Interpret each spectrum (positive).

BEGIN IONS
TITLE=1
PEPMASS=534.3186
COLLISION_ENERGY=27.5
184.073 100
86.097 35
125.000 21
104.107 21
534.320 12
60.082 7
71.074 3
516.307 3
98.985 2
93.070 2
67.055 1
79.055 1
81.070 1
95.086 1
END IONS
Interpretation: Likely the lipid PC 18:2 (C26H48NO8P, [M+H]+). (p = 0.72).
Peak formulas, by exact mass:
  60.082: C3H10N+
  86.097: C5H12N+
  104.107: C5H14NO+
  125.000: C2H6O4P+
  184.073: C5H15NO4P+
  534.320: C26H49NO8P+ (precursor)

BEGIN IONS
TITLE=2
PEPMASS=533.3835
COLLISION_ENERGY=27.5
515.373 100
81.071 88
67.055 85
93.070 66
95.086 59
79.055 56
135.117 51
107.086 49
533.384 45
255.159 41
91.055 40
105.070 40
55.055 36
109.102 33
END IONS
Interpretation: Likely formula C32H52O6 ([M+H]+, ion C32H53O6+). (p = 0.76).
Peak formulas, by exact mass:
  55.055: C4H7+
  67.055: C5H7+
  79.055: C6H7+
  81.071: C6H9+
  91.055: C7H7+
  93.070: C7H9+
  95.086: C7H11+
  105.070: C8H9+
  107.086: C8H11+
  109.102: C8H13+
  135.117: C10H15+
  255.159: C14H23O4+
  515.373: C32H51O5+ loss of H2O
  533.384: C32H53O6+ (precursor)

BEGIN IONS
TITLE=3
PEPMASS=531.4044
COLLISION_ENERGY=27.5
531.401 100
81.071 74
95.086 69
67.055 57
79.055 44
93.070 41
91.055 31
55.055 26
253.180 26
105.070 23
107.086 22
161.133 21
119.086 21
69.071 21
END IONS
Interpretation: By mass alone: 161.133 C12H17+, 119.086 C9H11+, 107.086 C8H11+, 105.070 C8H9+, 95.086 C7H11+, 93.070 C7H9+, 91.055 C7H7+, 81.071 C6H9+. Often a marker: 91.055 (benzyl or tropylium); isomers are possible.

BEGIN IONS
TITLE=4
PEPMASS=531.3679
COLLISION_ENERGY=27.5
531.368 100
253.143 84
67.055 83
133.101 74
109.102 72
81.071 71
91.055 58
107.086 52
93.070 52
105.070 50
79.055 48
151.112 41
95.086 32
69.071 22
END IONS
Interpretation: Likely formula C32H50O6 ([M+H]+, ion C32H51O6+). (p = 0.76).
Peak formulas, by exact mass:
  67.055: C5H7+
  69.071: C5H9+
  79.055: C6H7+
  81.071: C6H9+
  91.055: C7H7+
  93.070: C7H9+
  95.086: C7H11+
  105.070: C8H9+
  107.086: C8H11+
  109.102: C8H13+
  133.101: C10H13+
  151.112: C10H15O+
  253.143: C14H21O4+
  531.368: C32H51O6+ (precursor)

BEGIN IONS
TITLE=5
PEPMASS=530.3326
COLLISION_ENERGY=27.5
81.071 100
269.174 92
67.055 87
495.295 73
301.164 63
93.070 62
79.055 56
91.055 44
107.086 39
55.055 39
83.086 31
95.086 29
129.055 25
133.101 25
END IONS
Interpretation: Likely formula C27H44O9 ([M+NH4]+, ion C27H48NO9+). (p = 0.80).
Peak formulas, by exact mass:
  55.055: C4H7+
  67.055: C5H7+
  79.055: C6H7+
  81.071: C6H9+
  83.086: C6H11+
  91.055: C7H7+
  93.070: C7H9+
  95.086: C7H11+
  107.086: C8H11+
  129.055: C6H9O3+
  133.101: C10H13+
  269.174: C15H25O4+
  301.164: C15H25O6+
  495.295: C27H43O8+ loss of H2O + NH3

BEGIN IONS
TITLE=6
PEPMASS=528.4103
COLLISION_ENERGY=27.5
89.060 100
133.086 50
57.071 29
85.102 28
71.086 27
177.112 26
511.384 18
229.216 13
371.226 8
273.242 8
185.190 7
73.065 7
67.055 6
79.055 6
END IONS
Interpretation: [M+NH4]+ of C26H54O9; a weak lead is CCCCCCCCCCOCCOCCOCCOCCOCCOCCOCCOCCO or something close to it. Class: Organooxygen compounds. (p = 0.70).
Candidates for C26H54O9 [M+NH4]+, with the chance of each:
  70% CCCCCCCCCCOCCOCCOCCOCCOCCOCCOCCOCCO
  30% not listed
Peak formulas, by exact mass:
  57.071: C4H9+
  67.055: C5H7+
  71.086: C5H11+
  73.065: C4H9O+
  79.055: C6H7+
  85.102: C6H13+
  89.060: C4H9O2+
  133.086: C6H13O3+
  177.112: C8H17O4+
  185.190: C12H25O+
  229.216: C14H29O2+
  273.242: C16H33O3+
  511.384: C26H55O9+ loss of NH3

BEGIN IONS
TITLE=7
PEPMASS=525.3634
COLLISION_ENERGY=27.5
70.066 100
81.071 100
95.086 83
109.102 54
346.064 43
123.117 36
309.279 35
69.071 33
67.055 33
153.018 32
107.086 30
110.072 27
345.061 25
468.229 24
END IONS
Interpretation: By mass alone: 123.117 C9H15+, 110.072 C5H8N3+, 109.102 C8H13+, 107.086 C8H11+, 95.086 C7H11+. Often a marker: 110.072 (histidine immonium); isomers are possible.

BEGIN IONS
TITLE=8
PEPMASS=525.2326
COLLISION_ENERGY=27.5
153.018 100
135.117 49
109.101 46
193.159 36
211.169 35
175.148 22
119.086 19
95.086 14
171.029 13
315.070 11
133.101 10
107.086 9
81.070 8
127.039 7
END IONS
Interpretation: Likely formula C26H36O11 ([M+H]+, ion C26H37O11+). Class: Fatty Acyls. (p = 0.83).
Candidates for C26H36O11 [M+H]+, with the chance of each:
  30% CC1=CC(=O)CC(C)(C)C1CCC(C)OC1OC(COC(=O)c2cc(O)c(O)c(O)c2)C(O)C(O)C1O
  70% not listed
Peak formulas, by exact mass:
  81.070: C6H9+
  95.086: C7H11+
  107.086: C8H11+
  109.101: C8H13+
  119.086: C9H11+
  127.039: C6H7O3+
  133.101: C10H13+
  135.117: C10H15+
  153.018: C7H5O4+
  171.029: C7H7O5+
  175.148: C13H19+
  193.159: C13H21O+
  211.169: C13H23O2+
  315.070: C13H15O9+

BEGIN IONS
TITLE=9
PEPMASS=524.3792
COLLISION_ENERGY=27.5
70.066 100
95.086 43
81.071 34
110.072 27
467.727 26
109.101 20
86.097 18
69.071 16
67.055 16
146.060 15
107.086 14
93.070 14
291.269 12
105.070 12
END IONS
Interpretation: By mass alone: 110.072 C5H8N3+, 109.101 C8H13+, 107.086 C8H11+, 105.070 C8H9+, 95.086 C7H11+, 93.070 C7H9+, 86.097 C5H12N+, 81.071 C6H9+. Often a marker: 110.072 (histidine immonium), 86.097 (leucine or isoleucine immonium); isomers are possible.

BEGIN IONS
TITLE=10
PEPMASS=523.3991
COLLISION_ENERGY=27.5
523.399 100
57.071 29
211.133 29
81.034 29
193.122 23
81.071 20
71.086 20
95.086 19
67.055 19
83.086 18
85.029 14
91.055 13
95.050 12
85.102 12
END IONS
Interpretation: Tentative composition C31H55O6+. (p = 0.81).
Peak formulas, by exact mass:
  57.071: C4H9+
  67.055: C5H7+
  71.086: C5H11+
  81.034: C5H5O+
  81.071: C6H9+
  83.086: C6H11+
  85.029: C4H5O2+
  85.102: C6H13+
  91.055: C7H7+
  95.050: C6H7O+
  95.086: C7H11+
  193.122: C12H17O2+
  211.133: C12H19O3+
  523.399: C31H55O6+ (precursor)

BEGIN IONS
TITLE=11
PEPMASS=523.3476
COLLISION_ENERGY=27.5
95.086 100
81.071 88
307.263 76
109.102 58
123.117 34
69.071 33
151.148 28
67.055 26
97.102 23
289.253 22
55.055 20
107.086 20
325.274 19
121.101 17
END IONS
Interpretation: By mass alone: 151.148 C11H19+, 123.117 C9H15+, 121.101 C9H13+, 109.102 C8H13+, 107.086 C8H11+, 97.102 C7H13+, 95.086 C7H11+.

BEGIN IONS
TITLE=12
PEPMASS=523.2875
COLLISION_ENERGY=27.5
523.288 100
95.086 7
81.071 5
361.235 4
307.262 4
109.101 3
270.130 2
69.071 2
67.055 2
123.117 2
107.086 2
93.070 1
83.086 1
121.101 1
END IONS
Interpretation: Tentative composition C26H44NaO9+. (p = 0.67).
Peak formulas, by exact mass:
  67.055: C5H7+
  69.071: C5H9+
  81.071: C6H9+
  83.086: C6H11+
  93.070: C7H9+
  95.086: C7H11+
  107.086: C8H11+
  109.101: C8H13+
  121.101: C9H13+
  123.117: C9H15+
  307.262: C20H35O2+
  361.235: C20H34NaO4+
  523.288: C26H44NaO9+ (precursor)

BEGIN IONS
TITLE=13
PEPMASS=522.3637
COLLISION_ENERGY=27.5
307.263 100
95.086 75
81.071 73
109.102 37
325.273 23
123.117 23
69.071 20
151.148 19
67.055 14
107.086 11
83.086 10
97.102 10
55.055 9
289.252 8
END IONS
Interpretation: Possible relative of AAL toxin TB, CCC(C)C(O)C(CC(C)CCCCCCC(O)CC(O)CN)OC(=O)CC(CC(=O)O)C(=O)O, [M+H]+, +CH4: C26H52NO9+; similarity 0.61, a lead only. By mass alone: 151.148 C11H19+, 123.117 C9H15+, 109.102 C8H13+, 107.086 C8H11+, 97.102 C7H13+, 95.086 C7H11+, 83.086 C6H11+, 81.071 C6H9+.

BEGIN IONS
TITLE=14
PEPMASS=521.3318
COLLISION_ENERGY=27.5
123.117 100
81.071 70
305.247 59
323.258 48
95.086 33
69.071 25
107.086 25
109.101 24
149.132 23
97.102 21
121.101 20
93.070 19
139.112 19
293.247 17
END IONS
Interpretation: Likely formula C26H48O10 ([M+H]+, ion C26H49O10+). (p = 0.73).
Peak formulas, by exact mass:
  69.071: C5H9+
  81.071: C6H9+
  93.070: C7H9+
  95.086: C7H11+
  97.102: C7H13+
  107.086: C8H11+
  109.101: C8H13+
  121.101: C9H13+
  123.117: C9H15+
  139.112: C9H15O+
  149.132: C11H17+
  293.247: C19H33O2+
  323.258: C20H35O3+

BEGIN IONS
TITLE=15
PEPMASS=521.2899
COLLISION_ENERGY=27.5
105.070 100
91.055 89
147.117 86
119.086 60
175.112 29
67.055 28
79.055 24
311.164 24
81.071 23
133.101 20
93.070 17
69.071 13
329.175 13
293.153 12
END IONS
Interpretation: Tentative composition C32H41O6+. (p = 0.70).
Peak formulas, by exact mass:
  67.055: C5H7+
  69.071: C5H9+
  79.055: C6H7+
  81.071: C6H9+
  91.055: C7H7+
  93.070: C7H9+
  105.070: C8H9+
  119.086: C9H11+
  133.101: C10H13+
  147.117: C11H15+
  175.112: C12H15O+
  293.153: C20H21O2+
  311.164: C20H23O3+
  329.175: C20H25O4+

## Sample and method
Source given for the study: Vernicia fordii
Instrument: Q Exactive
Study: Reference metabolome of Vernicia fordii, several tissues, redundant spectra removed
